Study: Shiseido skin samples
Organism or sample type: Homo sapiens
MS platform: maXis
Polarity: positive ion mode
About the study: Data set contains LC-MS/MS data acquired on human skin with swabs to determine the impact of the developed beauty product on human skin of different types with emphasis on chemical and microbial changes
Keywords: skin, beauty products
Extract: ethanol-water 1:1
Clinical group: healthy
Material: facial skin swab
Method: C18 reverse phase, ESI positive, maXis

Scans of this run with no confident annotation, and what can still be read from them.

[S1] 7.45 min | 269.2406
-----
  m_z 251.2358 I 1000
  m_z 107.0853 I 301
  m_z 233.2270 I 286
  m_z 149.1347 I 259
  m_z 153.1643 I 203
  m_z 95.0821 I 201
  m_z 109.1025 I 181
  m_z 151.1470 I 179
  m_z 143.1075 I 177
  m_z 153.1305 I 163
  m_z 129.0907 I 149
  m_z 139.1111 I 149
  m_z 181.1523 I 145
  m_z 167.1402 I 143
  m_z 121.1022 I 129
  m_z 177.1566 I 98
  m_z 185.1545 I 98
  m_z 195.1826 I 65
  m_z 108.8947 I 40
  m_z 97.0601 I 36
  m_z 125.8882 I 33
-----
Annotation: Not annotated.

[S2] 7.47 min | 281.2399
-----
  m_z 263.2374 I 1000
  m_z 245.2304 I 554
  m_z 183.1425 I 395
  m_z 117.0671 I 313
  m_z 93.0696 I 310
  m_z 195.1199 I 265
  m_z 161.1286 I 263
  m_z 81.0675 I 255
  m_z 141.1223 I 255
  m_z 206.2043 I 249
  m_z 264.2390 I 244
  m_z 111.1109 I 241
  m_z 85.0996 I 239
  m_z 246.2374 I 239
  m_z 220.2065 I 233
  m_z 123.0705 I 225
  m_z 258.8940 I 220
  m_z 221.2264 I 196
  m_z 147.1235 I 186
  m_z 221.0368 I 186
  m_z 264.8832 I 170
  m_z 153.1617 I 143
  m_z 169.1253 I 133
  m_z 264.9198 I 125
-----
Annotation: Unknown.

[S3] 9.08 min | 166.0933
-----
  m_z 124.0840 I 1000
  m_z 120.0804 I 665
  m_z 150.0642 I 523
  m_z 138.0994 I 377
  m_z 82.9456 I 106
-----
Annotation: Neutral losses: CO to 138.0994, C2H2O to 124.0840.
